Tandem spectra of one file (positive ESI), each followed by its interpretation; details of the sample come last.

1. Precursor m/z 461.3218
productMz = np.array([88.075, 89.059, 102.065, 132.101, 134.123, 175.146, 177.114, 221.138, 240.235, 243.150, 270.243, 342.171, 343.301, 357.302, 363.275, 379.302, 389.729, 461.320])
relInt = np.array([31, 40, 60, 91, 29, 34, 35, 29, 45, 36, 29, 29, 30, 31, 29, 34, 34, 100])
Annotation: Small ions: 102.065 C3H8N3O+, 89.059 C4H9O2+, 88.075 C4H10NO+. Often a marker: 89.059 (polyethylene glycol unit); isomers are possible. No confident formula. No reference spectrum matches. Retention 4.9 min.

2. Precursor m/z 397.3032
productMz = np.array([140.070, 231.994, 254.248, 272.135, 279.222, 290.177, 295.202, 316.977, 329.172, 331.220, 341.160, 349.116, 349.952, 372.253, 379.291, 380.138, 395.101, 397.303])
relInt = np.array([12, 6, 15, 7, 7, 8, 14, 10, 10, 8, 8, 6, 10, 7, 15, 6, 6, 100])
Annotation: Ion formula probably C20H42N2NaO4+. Another ion of the same compound would help confirm this. Retention 4.9 min.

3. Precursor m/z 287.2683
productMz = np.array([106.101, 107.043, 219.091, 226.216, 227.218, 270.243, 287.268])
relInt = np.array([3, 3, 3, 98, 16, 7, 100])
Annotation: Formula candidates: C16H35N2O2+ (score 0.64, explains 40%). Top candidate: [M+H]+ of C16H34N2O2. Assuming C16H35N2O2+: peaks explained: 270.243 C16H32NO2+, 226.216 C14H28NO+. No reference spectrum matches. Retention 4.9 min.

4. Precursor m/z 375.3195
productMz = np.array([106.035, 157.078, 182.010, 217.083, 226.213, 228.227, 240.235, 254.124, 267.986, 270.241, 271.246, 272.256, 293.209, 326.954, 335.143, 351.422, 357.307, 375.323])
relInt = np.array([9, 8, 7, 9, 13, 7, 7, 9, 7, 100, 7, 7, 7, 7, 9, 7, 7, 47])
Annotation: Likely CCCCCCCCCCCC(=O)N(CCO)CCN(CCO)CCO or a close isomer (C20H42N2O4, [M+H]+). A better scan would help confirm this. Retention 4.9 min.
Ranked candidates for C20H42N2O4 [M+H]+: CCCCCCCCCCCC(=O)N(CCO)CCN(CCO)CCO 74%; not listed 26%
Assigned peaks: 270.241 = C16H32NO2+; 272.256 = C16H34NO2+; 375.323 = C20H43N2O4+ precursor

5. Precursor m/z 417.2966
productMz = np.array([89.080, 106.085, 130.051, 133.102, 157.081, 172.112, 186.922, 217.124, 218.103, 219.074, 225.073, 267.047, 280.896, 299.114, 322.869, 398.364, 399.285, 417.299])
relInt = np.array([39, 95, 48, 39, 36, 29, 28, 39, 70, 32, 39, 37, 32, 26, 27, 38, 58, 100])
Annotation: Neutral losses: H2O to 399.285. Small ions: 106.085 C4H12NO2+. No confident formula. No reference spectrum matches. Retention 5.0 min.

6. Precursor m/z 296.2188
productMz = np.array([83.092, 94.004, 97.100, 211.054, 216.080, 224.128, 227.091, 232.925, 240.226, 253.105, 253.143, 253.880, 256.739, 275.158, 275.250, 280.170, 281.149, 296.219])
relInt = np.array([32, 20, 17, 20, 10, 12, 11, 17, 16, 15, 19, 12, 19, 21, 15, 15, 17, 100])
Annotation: Ion formula C15H31NNaO3+; adduct and structure open. Another ion of the same compound would help confirm this. Some main peaks are unassigned, so the spectrum may be mixed. Retention 5.0 min.

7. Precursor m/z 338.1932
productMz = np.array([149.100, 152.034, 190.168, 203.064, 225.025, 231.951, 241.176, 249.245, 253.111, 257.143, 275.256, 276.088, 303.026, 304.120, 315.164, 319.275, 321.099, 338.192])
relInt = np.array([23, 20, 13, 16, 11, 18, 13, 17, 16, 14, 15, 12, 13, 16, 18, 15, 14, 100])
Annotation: Ion formula probably C16H29NNaO5+. Another ion of the same compound would help confirm this. Retention 5.1 min.

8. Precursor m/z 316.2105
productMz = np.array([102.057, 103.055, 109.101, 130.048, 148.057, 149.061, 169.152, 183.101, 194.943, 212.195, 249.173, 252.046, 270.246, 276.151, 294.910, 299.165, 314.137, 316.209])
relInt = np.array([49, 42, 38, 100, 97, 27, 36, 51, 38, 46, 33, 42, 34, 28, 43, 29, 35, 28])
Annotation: Ion formula probably C16H30NO5+. Some main peaks are unassigned, so the spectrum may be mixed. Retention 5.1 min.

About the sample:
Source given for the study: Homo sapiens
Acquired on: maXis
Material: personal beauty product
Method: UPLC-Q-TOF maXis positive mode
Title: Personal Beauty products used during T0 and T7-T9
Accession: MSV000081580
